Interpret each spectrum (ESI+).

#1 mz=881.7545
91.9523; 1.000 | 881.7526; 0.714 <C55H102NaO6+ (precursor)> | 95.0857; 0.445 <C7H11+> | 580.5421; 0.297 | 69.0700; 0.263 <C5H9+> | 97.1015; 0.253 <C7H13+> | 109.1019; 0.231 <C8H13+> | 418.2226; 0.225 | 417.8355; 0.206 | 81.0699; 0.190 <C6H9+>
Assignment: Composition C55H102NaO6+; not identified further. Class: Glycerolipids. Another ion of the same compound would help confirm this. The spectrum may be mixed. Observed at 21.6 min. Collision energy 27.5.

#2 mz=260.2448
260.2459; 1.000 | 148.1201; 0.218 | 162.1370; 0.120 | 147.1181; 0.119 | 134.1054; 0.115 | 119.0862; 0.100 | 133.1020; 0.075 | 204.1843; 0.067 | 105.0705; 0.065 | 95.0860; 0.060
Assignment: Precursor loses C4H8 to 204.1843. Observed at 21.6 min. Collision energy 27.5.

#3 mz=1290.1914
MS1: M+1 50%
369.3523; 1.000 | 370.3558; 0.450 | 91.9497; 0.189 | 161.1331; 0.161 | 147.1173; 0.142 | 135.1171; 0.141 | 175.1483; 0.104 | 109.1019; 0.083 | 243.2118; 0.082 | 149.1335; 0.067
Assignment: Unassigned. Observed at 21.6 min. Collision energy 27.5.

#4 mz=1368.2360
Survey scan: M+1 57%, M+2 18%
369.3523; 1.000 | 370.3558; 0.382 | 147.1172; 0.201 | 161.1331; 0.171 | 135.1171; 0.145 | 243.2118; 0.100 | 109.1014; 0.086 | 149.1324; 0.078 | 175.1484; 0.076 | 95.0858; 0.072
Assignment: Unassigned. Observed at 21.6 min. Collision energy 27.5.

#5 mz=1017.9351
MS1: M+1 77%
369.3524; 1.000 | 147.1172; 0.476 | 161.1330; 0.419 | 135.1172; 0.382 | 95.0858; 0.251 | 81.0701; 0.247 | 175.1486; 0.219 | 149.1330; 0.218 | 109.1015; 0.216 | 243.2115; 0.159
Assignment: Not annotated. Observed at 21.6 min. Collision energy 27.5.

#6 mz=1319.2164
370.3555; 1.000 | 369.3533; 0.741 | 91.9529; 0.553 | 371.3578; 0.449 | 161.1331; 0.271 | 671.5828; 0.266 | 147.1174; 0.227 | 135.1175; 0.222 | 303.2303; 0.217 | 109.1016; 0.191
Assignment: Not annotated. Observed at 21.6 min. Collision energy 27.5.

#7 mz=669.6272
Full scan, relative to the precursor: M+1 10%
371.3582; 1.000 <C26H45N+•> | 372.3665; 0.737 <C26H46N+> | 370.3552; 0.597 | 149.1337; 0.451 <C11H17+> | 135.1178; 0.446 <C10H15+> | 81.0704; 0.398 <C6H9+> | 95.0863; 0.390 <C7H11+> | 148.1211; 0.373 | 109.1020; 0.368 <C8H13+> | 91.9494; 0.365
Assignment: Tentative composition C44H81N2O2+. Another ion of the same compound would help confirm this. Observed at 21.6 min. Collision energy 27.5.

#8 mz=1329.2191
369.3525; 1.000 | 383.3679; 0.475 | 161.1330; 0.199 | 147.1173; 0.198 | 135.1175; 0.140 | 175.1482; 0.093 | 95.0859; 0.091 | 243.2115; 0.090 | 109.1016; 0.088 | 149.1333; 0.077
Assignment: No annotation. Observed at 21.7 min. Collision energy 27.5.

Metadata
Instrument: Thermo Q Exactive Orbitrap
Run type: pooled QC
Sample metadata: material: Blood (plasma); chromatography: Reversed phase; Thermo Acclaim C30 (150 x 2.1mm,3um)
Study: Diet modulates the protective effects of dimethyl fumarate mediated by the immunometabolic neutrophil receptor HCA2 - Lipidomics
